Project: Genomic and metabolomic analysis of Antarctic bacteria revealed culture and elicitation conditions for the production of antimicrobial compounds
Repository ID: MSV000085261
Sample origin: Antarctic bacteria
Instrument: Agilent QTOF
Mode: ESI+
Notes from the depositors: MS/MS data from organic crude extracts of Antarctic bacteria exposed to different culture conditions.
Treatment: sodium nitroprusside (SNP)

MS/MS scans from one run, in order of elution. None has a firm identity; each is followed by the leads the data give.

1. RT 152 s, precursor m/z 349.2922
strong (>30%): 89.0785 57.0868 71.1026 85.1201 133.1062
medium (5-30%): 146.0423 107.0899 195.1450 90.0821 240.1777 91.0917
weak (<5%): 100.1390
Composition C19H41O5+; not identified further. A better scan would help confirm this. Much of the strong signal is not assigned to this ion.

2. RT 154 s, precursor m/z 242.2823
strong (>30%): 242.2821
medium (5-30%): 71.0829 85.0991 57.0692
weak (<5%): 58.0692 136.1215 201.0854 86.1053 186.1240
Composition C16H36N+; not identified further. A better scan would help confirm this.

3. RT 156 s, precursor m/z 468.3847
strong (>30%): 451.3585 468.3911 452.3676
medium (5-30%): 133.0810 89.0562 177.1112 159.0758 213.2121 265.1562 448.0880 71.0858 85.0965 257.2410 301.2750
Composition C24H54NO7+; not identified further. A better scan would help confirm this.

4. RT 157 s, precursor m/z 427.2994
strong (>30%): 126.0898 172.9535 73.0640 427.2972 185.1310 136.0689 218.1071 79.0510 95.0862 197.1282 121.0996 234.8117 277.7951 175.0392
Small ions: 95.0862 C7H11+.

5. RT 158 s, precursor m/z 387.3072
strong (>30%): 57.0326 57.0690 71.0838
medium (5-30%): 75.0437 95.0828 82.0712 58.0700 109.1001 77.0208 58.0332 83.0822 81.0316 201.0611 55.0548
Ion C22H43O5+, likely [M+H]+ of C22H42O5; structure open. Estimated probability 0.79.
Annotated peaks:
- 55.0548 = C4H7+
- 57.0326 = C3H5O+
- 57.0690 = C4H9+
- 71.0838 = C5H11+
- 75.0437 = C3H7O2+
- 81.0316 = C5H5O+
- 109.1001 = C8H13+

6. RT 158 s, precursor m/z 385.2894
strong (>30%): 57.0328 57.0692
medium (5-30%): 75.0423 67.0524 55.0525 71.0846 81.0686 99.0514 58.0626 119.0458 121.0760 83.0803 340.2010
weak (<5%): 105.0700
Tentatively 3,6,9,12-Tetraoxatetracosan-1-ol, CCCCCCCCCCCCOCCOCCOCCOCCO or a related isomer (C20H42O5, [M+Na]+). Another ion of the same compound would help confirm this. Estimated probability 0.54.
Annotated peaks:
- 55.0525 = C4H7+
- 57.0328 = C3H5O+
- 57.0692 = C4H9+
- 71.0846 = C5H11+
- 75.0423 = C3H7O2+
- 105.0700 = C8H9+

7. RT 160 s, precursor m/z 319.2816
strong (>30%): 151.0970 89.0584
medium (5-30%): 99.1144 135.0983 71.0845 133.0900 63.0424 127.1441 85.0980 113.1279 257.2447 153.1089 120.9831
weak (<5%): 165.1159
Tentative composition C18H39O4+. A better scan would help confirm this. Estimated probability 0.69.
Annotated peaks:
- 63.0424 = C2H7O2+
- 71.0845 = C5H11+
- 151.0970 = C6H15O4+ (C12H24 lost)
- 257.2447 = C16H33O2+ (C2H6O2 lost)
Possible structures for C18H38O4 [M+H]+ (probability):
- Triethylene Glycol Monododecyl Ether, CCCCCCCCCCCCOCCOCCOCCO, p=16%
- something else, p=84%

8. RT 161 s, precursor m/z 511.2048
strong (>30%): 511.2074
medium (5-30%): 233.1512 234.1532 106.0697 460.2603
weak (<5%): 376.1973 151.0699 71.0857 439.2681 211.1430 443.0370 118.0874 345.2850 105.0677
Small ions: 118.0874 C5H12NO2+, 71.0857 C5H11+.

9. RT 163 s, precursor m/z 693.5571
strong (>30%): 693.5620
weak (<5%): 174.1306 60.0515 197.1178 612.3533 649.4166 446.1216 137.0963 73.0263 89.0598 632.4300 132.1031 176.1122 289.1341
Small ions: 89.0598 C4H9O2+. Often a marker: 89.0598 (polyethylene glycol unit); isomers are possible.

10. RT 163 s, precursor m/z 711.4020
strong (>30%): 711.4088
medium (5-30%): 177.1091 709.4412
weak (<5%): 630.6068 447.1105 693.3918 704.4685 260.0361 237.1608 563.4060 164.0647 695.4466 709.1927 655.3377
Precursor loses H2O to 693.3918, C4H8 to 655.3377.

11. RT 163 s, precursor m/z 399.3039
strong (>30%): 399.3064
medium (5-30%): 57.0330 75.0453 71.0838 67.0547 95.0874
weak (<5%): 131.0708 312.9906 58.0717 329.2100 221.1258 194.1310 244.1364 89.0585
Small ions: 89.0585 C4H9O2+, 75.0453 C3H7O2+, 71.0838 C5H11+, 67.0547 C5H7+, 57.0330 C3H5O+.

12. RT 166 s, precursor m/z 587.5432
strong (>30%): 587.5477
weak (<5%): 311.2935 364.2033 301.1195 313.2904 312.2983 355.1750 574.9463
Tentative composition C36H72N2NaO2+. Another ion of the same compound would help confirm this.

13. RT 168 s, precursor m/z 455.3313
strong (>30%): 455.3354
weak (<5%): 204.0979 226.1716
Tentative composition C24H48NaO6+. A better scan would help confirm this. Estimated probability 0.81.

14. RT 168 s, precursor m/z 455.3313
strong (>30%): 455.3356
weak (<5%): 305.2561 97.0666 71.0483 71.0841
Tentative composition C24H48NaO6+. A better scan would help confirm this.

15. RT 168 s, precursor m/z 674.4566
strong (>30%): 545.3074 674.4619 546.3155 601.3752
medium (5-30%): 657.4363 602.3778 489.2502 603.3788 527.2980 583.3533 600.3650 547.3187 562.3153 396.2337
Likely CC(C)(C)c1cc(CCC(=O)OCC(CO)(CO)COC(=O)CCc2cc(C(C)(C)C)c(O)c(C(C)(C)C)c2)cc(C(C)(C)C)c1O (C39H60O8, [M+NH4]+). A better scan would help confirm this. Estimated probability 0.71.
Annotated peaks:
- 396.2337 = C21H34NO6+
- 489.2502 = C27H37O8+ (C12H27N lost)
- 545.3074 = C31H45O8+ (C8H19N lost)
- 601.3752 = C35H53O8+ (C4H11N lost)
- 657.4363 = C39H61O8+ (NH3 lost)
- 674.4619 = C39H64NO8+ (precursor)
Possible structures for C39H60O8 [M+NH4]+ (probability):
- CC(C)(C)c1cc(CCC(=O)OCC(CO)(CO)COC(=O)CCc2cc(C(C)(C)C)c(O)c(C(C)(C)C)c2)cc(C(C)(C)C)c1O, p=71%
- something else, p=29%

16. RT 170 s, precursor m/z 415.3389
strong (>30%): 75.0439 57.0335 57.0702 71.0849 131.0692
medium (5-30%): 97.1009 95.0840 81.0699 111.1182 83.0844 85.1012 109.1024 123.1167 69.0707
Ion C24H47O5+, likely [M+H]+ of C24H46O5; structure open. Class: Glycerolipids. Estimated probability 0.80.
Annotated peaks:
- 57.0335 = C3H5O+
- 57.0702 = C4H9+
- 69.0707 = C5H9+
- 71.0849 = C5H11+
- 75.0439 = C3H7O2+
- 81.0699 = C6H9+
- 83.0844 = C6H11+
- 85.1012 = C6H13+
- 95.0840 = C7H11+
- 97.1009 = C7H13+
- 109.1024 = C8H13+
- 123.1167 = C9H15+
- 131.0692 = C6H11O3+
Possible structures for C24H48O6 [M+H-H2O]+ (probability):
- 3-(2,3-Dihydroxypropoxy)-2-hydroxypropyl stearate, CCCCCCCCCCCCCCCCCC(=O)OCC(O)COCC(O)CO, p=11%
- [2-(2,3-dihydroxypropoxy)-3-hydroxypropyl] octadecanoate, CCCCCCCCCCCCCCCCCC(=O)OCC(CO)OCC(O)CO, p=3%
- something else, p=86%

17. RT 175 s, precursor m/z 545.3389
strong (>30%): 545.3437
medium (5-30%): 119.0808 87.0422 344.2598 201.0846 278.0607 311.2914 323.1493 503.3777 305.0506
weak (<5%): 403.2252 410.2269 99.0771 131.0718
Small ions: 87.0422 C4H7O2+.

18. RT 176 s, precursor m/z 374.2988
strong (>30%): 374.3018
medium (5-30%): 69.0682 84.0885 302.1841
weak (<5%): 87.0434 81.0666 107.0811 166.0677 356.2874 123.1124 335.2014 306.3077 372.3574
Precursor loses H2O to 356.2874. Small ions: 87.0434 C4H7O2+, 69.0682 C5H9+.

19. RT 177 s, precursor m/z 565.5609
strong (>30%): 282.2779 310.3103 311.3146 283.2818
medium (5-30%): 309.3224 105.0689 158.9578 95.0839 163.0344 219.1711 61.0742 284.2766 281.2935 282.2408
Tentatively N-[2-(hexadecanoylamino)ethyl]octadecanamide, CCCCCCCCCCCCCCCCCC(=O)NCCNC(=O)CCCCCCCCCCCCCCC or a related isomer (C36H72N2O2, [M+H]+). Estimated probability 0.66.
Annotated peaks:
- 95.0839 = C7H11+
- 105.0689 = C8H9+
- 281.2935 = C18H37N2+
- 282.2408 = C17H32NO2+
- 282.2779 = C18H36NO+
- 309.3224 = C20H41N2+
- 310.3103 = C20H40NO+
Possible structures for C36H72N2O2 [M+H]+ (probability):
- N-[2-(hexadecanoylamino)ethyl]octadecanamide, CCCCCCCCCCCCCCCCCC(=O)NCCNC(=O)CCCCCCCCCCCCCCC, p=66%
- something else, p=34%

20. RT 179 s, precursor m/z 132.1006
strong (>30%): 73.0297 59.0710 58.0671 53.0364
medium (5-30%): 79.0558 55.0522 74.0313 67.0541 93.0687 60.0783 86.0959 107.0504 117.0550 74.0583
Precursor loses CH2O2 to 86.0959. Small ions: 86.0959 C5H12N+, 74.0583 C3H8NO+.

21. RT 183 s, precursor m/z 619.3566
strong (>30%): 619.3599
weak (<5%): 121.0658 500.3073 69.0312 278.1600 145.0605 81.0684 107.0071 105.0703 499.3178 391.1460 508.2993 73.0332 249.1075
Small ions: 105.0703 C8H9+.

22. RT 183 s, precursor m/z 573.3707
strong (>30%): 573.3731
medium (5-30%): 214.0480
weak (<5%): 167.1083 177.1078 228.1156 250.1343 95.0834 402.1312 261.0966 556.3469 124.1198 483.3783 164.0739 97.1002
Precursor loses NH3 to 556.3469. Small ions: 97.1002 C7H13+.

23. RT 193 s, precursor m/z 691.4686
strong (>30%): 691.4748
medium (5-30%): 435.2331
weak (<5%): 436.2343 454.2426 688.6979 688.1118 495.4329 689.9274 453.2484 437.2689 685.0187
Tentative composition C40H65O9+. The selected precursor is its M+2 isotope peak. Estimated probability 0.58.

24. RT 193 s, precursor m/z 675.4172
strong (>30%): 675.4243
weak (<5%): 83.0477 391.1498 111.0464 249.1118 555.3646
Tentative composition C40H60NaO7+. A better scan would help confirm this. Estimated probability 0.76.
Annotated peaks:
- 249.1118 = C14H17O4+
- 391.1498 = C22H24NaO5+
- 675.4243 = C40H60NaO7+ (precursor)

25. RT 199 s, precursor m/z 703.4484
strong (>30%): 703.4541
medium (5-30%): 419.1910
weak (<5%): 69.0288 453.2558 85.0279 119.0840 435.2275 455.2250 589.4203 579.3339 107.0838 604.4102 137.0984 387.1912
Tentative composition C42H64NaO7+. A better scan would help confirm this.

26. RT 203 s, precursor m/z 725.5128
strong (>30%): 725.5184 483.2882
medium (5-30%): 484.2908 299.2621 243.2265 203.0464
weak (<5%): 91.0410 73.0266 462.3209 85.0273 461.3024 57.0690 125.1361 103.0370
Small ions: 103.0370 C4H7O3+, 73.0266 C3H5O2+, 57.0690 C4H9+.

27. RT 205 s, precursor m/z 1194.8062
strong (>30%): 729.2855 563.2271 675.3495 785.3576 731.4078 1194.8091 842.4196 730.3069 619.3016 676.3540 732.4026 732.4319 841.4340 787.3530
Tentative composition C73H112NO12+. Another ion of the same compound would help confirm this. Estimated probability 0.67.
Annotated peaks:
- 675.3495 = C40H51O9+
- 729.2855 = C41H45O12+
- 731.4078 = C44H59O9+
- 732.4026 = C43H58NO9+
- 732.4319 = C40H62NO11+
- 785.3576 = C45H53O12+
- 1194.8091 = C73H112NO12+ (precursor)

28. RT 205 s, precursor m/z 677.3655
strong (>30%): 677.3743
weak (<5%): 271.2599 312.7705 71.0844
Tentative composition C41H49N4O5+. A better scan would help confirm this. Estimated probability 0.72.
Annotated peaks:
- 71.0844 = C5H11+
- 271.2599 = C17H35O2+
- 677.3743 = C41H49N4O5+ (precursor)

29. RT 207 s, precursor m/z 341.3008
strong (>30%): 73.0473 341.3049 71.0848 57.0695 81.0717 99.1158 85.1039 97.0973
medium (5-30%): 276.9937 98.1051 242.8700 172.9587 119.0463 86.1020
Composition C21H41O3+; not identified further. A better scan would help confirm this.
